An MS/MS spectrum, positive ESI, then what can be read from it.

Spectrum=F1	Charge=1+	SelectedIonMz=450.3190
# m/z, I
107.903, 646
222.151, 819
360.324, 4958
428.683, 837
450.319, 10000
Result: Best ion formula, uncertain: C24H45NNaO5+. Estimated probability 0.64. tR 6.2 min.
Peak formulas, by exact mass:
  360.324 C22H43NNaO+ loss of C2H2O4
  450.319 C24H45NNaO5+ precursor

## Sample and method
MS platform: Q Exactive
Study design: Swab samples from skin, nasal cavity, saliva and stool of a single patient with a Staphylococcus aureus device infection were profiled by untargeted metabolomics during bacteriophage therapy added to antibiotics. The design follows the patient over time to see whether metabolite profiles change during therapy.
Sample: run type: standard
Data set: Bacteriophage
